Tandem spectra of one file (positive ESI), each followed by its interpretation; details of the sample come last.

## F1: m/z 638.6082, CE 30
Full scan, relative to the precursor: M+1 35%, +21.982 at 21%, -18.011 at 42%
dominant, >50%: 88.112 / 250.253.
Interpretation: Probably Cer 40:1;O3, C40H79NO4, as [M+H]+. This scan alone may not settle the call. It comes off at 17.7 min.
Peak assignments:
250.253 C17H32N+
88.112 C5H14N+

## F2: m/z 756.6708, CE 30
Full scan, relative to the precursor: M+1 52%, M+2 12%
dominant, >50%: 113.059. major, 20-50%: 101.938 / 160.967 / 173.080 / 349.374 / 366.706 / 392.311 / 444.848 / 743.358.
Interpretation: Ion formula probably C45H90NO7+. This scan alone may not settle the call. Much of the strong signal is not assigned to this ion. It comes off at 17.7 min.

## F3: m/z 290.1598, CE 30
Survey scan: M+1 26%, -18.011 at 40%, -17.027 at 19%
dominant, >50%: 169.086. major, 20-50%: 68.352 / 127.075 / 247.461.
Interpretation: Likely formula C13H20O6 ([M+NH4]+, ion C13H24NO6+). This scan alone may not settle the call. It comes off at 17.7 min.
Peak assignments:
169.086 C9H13O3+
127.075 C7H11O2+

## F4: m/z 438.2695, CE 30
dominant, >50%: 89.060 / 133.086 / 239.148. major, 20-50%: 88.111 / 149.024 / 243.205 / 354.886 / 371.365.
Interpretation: Ion formula probably C20H40NO9+. The call may need more than this one scan. The spectrum may be mixed. It comes off at 17.7 min.
Peak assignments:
239.148 C10H23O6+
149.024 C8H5O3+
133.086 C6H13O3+
89.060 C4H9O2+

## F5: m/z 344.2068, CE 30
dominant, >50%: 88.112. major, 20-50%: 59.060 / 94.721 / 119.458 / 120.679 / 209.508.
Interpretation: Ion formula probably C17H30NO6+. This ion alone may not settle the call. Much of the strong signal is not assigned to this ion. The spectrum may be mixed. It comes off at 17.7 min.

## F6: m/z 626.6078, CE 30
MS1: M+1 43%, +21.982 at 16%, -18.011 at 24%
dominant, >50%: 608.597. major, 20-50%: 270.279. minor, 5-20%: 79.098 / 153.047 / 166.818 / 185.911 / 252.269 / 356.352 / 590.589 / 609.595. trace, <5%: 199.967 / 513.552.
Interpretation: Tentatively the lipid Cer 39:0;O3 (C39H79NO4, [M+H]+). It comes off at 17.7 min.
Peak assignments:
608.597 C39H78NO3+ (H2O lost)
356.352 C22H46NO2+
270.279 C17H36NO+

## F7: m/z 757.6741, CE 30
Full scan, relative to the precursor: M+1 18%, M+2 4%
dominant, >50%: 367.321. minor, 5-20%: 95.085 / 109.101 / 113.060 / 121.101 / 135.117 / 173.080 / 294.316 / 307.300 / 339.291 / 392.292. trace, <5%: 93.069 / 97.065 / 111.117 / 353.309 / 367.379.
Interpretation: Ion formula probably C45H90NO7+. The selected precursor is its M+1 isotope peak. It comes off at 17.7 min.

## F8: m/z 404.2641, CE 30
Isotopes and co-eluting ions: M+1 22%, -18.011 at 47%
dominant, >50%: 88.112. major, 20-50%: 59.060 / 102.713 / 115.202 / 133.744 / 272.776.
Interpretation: Ion formula probably C20H38NO7+. This ion alone may not settle the call. Much of the strong signal is not assigned to this ion. It comes off at 17.7 min.

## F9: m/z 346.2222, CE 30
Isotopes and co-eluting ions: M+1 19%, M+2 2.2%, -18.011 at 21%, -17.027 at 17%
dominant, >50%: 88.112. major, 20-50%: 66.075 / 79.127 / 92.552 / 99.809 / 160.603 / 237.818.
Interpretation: Ion formula probably C17H32NO6+. This scan alone may not settle the call. Much of the strong signal is not assigned to this ion. It comes off at 17.7 min.

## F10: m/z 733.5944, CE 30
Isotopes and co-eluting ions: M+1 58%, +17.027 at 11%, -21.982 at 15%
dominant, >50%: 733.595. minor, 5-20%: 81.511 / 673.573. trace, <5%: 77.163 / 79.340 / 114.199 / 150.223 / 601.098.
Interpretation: Ion formula probably C43H82NaO7+. This ion alone may not settle the call. It comes off at 17.7 min.

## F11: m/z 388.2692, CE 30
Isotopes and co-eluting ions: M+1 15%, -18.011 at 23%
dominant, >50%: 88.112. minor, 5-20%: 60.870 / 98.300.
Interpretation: Ion formula probably C20H38NO6+. This scan alone may not settle the call. It comes off at 17.7 min.
Peak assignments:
88.112 C5H14N+

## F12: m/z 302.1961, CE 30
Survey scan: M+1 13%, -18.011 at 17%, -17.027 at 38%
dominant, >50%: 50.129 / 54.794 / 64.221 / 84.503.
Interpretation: Ion formula probably C15H28NO5+. This scan alone may not settle the call. Much of the strong signal is not assigned to this ion. It comes off at 17.7 min.

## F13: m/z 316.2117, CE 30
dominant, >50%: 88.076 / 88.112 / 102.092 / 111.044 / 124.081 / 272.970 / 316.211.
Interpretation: Ion formula probably C16H30NO5+. The spectrum may be mixed. It comes off at 17.7 min.
Peak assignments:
316.211 C16H30NO5+ (precursor)
111.044 C6H7O2+
102.092 C5H12NO+
88.112 C5H14N+
88.076 C4H10NO+

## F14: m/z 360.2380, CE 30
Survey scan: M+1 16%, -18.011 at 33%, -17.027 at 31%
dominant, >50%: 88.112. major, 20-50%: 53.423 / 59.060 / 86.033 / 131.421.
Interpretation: Ion formula probably C18H34NO6+. This scan alone may not settle the call. Much of the strong signal is not assigned to this ion. It comes off at 17.7 min.

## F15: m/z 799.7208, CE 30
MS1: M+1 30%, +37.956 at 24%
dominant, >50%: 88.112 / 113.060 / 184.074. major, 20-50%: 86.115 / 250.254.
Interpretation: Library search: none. No formula scored well. By mass alone: 113.060 C6H9O2+, 88.112 C5H14N+. It comes off at 17.7 min.

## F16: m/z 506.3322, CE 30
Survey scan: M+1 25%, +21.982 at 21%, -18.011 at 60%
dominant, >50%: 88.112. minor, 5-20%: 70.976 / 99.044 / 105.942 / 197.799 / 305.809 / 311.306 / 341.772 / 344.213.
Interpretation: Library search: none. No formula scored well. By mass alone: 99.044 C5H7O2+, 88.112 C5H14N+. It comes off at 17.7 min.

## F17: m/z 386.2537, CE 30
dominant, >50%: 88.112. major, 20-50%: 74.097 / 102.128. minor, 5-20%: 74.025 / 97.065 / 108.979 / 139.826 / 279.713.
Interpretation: Ion formula probably C20H36NO6+. The spectrum may be mixed. It comes off at 17.7 min.
Peak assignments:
102.128 C6H16N+
97.065 C6H9O+
88.112 C5H14N+
74.097 C4H12N+

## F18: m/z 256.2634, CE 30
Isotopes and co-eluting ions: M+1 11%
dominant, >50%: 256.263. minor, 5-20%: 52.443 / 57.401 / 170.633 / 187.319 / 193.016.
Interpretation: Ion formula probably C16H34NO+. May be an in-source fragment. It comes off at 17.7 min.

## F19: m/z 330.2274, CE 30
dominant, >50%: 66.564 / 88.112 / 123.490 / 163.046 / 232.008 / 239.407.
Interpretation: Ion formula probably C17H32NO5+. This scan alone may not settle the call. Much of the strong signal is not assigned to this ion. The spectrum may be mixed. It comes off at 17.7 min.

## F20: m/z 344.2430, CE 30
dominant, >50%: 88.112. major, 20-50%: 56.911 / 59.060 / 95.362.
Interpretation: Ion formula probably C18H34NO5+. The spectrum may be mixed. It comes off at 17.7 min.
Peak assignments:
88.112 C5H14N+

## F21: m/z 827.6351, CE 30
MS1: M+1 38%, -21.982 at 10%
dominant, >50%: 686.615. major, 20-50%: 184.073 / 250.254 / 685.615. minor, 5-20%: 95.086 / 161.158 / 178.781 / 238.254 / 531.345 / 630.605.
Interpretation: The ion is C47H89NO8P+. The selected precursor is its M+1 isotope peak. It comes off at 17.7 min.

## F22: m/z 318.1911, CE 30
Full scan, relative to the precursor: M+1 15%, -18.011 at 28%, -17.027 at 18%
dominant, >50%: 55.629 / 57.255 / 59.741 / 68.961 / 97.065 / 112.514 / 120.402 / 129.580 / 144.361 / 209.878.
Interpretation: The ion is C15H28NO6+. This scan alone may not settle the call. Much of the strong signal is not assigned to this ion. It comes off at 17.7 min.

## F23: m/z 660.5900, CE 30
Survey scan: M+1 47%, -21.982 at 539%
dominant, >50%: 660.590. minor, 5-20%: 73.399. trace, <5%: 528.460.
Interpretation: The ion is C40H79NNaO4+. This ion alone may not settle the call. It comes off at 17.7 min.

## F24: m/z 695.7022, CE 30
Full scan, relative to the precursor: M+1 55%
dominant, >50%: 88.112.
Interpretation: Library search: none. Candidate ion formulas, none certain: C44H91N2O3+ (59% of fragment height). The first would be C44H90N2O3 as [M+H]+. By mass alone: 88.112 C5H14N+. It comes off at 17.7 min.

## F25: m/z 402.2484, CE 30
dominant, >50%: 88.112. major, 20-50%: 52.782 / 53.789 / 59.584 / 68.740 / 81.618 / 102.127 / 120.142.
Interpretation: Ion formula probably C20H36NO7+. This ion alone may not settle the call. The spectrum may be mixed. It comes off at 17.8 min.
Peak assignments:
102.127 C6H16N+
88.112 C5H14N+

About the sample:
Source: Caenorhabditis elegans
Instrument: Thermo Orbitrap ID-X Tribrid
Run details: material: whole worms (day 1 adults); method: positive mode lipidomics, C18; time: day 1 adult; genotype: osm-8(dr170) mutant; medium: NGM plates with OP50, 51 mM NaCl; sample source: C.Elegans tissue
Data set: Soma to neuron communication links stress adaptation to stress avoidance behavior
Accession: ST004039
